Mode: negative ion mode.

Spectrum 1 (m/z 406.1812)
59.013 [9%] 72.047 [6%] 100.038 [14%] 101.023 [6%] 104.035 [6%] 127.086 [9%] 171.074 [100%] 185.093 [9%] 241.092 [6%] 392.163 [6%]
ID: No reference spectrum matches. No formula scored well. Low-mass fragments fit 104.035 C3H6NO3-, 72.047 C3H6NO-, 59.013 C2H3O2-. The spectrum may be mixed. RT 6.1 min.

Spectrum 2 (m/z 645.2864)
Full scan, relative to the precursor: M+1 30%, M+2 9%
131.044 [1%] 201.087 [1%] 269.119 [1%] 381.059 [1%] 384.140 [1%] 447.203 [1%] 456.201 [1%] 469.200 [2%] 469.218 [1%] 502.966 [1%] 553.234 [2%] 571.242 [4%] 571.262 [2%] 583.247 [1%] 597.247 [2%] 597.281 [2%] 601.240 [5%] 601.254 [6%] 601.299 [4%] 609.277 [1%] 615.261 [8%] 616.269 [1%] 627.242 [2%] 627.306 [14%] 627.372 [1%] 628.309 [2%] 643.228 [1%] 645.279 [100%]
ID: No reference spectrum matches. No formula scored well. Neutral losses: CO2 to 601.299, CH4S to 597.281. RT 6.1 min.

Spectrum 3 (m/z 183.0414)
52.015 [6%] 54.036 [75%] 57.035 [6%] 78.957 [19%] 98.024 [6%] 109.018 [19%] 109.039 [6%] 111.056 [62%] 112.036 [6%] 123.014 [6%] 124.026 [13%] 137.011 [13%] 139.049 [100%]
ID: C7H7N2O4-; most likely C7H8N2O4 as [M-H]-. No structure assigned. RT 6.2 min.
Peak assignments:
- 111.056 = C5H7N2O- (loss of C2O3)
- 109.018 = C5H3NO2-•
- 98.024 = C4H4NO2- (loss of C3H3NO2)
- 57.035 = C3H5O- (loss of C4H2N2O3)
- 54.036 = C3H4N- (loss of C4H3NO4)

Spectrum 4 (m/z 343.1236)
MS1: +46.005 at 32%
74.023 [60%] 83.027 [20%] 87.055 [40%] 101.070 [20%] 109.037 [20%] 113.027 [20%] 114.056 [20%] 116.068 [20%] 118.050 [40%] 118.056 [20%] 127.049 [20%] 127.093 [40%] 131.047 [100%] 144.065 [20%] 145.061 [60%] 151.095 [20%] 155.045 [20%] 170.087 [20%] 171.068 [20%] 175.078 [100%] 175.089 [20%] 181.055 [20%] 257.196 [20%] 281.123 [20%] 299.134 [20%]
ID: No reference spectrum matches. No formula scored well. Neutral losses: CO2 to 299.134. Low-mass fragments fit 118.050 C4H8NO3-, 114.056 C5H8NO2-, 87.055 C3H7N2O-. RT 6.1 min.

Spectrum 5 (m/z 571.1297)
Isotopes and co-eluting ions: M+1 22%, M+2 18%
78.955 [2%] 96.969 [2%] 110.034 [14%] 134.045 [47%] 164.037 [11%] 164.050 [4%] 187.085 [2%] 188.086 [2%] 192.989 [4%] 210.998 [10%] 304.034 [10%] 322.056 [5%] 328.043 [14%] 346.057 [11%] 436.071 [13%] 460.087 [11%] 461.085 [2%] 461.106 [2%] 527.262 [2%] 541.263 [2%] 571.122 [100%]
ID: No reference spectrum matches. No formula scored well. RT 6.2 min.

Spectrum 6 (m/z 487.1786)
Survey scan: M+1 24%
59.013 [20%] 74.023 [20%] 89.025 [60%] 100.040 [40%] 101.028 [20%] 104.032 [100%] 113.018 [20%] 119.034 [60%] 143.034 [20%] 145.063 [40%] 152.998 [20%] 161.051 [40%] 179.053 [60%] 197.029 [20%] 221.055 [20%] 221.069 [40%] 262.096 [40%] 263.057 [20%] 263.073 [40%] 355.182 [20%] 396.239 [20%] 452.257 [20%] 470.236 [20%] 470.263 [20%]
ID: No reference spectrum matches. No formula scored well. Low-mass fragments fit 100.040 C4H6NO2-, 89.025 C3H5O3-, 59.013 C2H3O2-. Often a marker: 89.025 (lactate); isomers are possible. RT 6.2 min.

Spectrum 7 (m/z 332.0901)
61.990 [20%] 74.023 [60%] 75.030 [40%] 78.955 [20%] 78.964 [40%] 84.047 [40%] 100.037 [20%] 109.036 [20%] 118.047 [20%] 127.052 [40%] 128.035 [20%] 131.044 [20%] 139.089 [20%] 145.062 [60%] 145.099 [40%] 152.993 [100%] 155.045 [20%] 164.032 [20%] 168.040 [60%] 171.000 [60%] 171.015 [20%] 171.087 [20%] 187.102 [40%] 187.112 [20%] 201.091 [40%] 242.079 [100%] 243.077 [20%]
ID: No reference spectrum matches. No formula scored well. Low-mass fragments fit 168.040 C6H6N3O3-, 84.047 C4H6NO-. RT 6.2 min.

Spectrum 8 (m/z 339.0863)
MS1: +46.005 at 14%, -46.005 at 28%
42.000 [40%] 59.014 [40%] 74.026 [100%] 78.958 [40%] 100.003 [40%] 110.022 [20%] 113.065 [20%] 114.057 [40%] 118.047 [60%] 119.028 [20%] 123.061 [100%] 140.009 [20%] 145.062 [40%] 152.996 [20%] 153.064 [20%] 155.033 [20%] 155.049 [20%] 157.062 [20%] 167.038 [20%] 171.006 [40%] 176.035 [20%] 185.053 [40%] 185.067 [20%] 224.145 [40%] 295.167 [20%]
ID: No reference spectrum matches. No formula scored well. Low-mass fragments fit 100.003 C3H2NO3-, 74.026 C2H4NO2-, 59.014 C2H3O2-. Often a marker: 74.026 (glycinate); isomers are possible. RT 6.2 min.

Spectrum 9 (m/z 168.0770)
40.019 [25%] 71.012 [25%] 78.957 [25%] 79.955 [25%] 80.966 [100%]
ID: Tentative composition C7H10N3O2-. A better scan would help confirm this. Some main peaks are unassigned, so the spectrum may be mixed. The spectrum may be mixed. RT 6.2 min.

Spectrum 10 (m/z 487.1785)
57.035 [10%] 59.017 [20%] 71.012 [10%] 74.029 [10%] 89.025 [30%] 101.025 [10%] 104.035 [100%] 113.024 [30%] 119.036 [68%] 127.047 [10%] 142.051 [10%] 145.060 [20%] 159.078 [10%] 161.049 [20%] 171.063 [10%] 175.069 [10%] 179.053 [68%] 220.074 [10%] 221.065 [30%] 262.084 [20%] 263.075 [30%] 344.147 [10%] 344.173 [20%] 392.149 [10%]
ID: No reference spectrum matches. No formula scored well. Low-mass fragments fit 142.051 C6H8NO3-, 113.024 C5H5O3-, 104.035 C3H6NO3-, 101.025 C4H5O3-, 89.025 C3H5O3-, 57.035 C3H5O-. Often a marker: 113.024 (hexuronic acid or hexose fragment), 89.025 (lactate); isomers are possible. RT 6.1 min.

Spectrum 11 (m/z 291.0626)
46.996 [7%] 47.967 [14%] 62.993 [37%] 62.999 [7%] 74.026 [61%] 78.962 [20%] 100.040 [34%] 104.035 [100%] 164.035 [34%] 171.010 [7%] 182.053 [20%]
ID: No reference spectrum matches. No formula scored well. Low-mass fragments fit 104.035 C3H6NO3-, 100.040 C4H6NO2-, 74.026 C2H4NO2-. Often a marker: 74.026 (glycinate); isomers are possible. RT 6.2 min.

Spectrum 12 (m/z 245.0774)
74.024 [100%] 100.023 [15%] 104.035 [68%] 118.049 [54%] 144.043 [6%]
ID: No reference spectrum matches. No formula scored well. Low-mass fragments fit 104.035 C3H6NO3-, 74.024 C2H4NO2-. Often a marker: 74.024 (glycinate); isomers are possible. RT 6.1 min.

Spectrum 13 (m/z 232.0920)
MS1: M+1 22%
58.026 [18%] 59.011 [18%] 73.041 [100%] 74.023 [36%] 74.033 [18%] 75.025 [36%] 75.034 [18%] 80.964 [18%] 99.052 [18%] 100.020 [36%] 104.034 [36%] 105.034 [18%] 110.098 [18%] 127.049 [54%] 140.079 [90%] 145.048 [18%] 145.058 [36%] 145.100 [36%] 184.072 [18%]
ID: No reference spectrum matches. No formula scored well. Low-mass fragments fit 73.041 C2H5N2O-. RT 6.2 min.

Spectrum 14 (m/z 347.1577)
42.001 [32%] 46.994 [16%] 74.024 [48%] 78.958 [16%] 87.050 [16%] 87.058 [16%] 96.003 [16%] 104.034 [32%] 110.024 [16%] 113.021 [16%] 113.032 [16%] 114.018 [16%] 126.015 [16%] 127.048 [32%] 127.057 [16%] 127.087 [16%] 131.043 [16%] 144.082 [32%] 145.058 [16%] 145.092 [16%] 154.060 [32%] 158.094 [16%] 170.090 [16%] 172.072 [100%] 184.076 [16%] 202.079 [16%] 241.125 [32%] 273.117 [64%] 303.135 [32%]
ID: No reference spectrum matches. No formula scored well. Low-mass fragments fit 172.072 C6H10N3O3-, 144.082 C10H10N-, 114.018 C4H4NO3-, 74.024 C2H4NO2-. Often a marker: 74.024 (glycinate); isomers are possible. RT 6.1 min.

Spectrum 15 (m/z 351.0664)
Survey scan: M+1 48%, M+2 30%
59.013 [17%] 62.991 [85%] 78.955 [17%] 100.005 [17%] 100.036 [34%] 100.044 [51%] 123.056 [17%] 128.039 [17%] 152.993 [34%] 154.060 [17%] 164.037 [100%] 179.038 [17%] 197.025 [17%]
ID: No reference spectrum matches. No formula scored well. Low-mass fragments fit 100.005 C3H2NO3-, 59.013 C2H3O2-. RT 6.2 min.

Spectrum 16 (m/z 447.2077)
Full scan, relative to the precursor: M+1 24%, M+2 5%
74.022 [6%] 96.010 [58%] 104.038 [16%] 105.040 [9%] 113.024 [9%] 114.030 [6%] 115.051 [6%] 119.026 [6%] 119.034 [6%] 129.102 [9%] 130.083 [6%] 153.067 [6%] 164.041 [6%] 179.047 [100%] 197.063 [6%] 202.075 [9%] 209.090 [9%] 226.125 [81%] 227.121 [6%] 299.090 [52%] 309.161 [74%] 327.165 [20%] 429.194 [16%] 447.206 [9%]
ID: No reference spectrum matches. Ranked ion formulas (unconfirmed): C22H31N4O4S-, score 0.37. Neutral losses: H2O to 429.194. Low-mass fragments fit 113.024 C5H5O3-, 96.010 C4H2NO2-. RT 6.2 min.

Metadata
Sample origin: Homo sapiens
Acquired on: ABI Sciex 6600 TripleTOF
This injection: material: Cultured cells; strain: PLC/PRF/5 (PLC) hepatocellular carcinoma cell line; genotype: wild type; chromatography: HILIC; ACQUITY UPLC BEH Amide (100 x 2.1mm,1.7um)
Project: A Mammalian Conserved Circular RNA CircLARP2 Regulates Hepatocellular Carcinoma Metastasis and Lipid Metabolism (Part 1)
Repository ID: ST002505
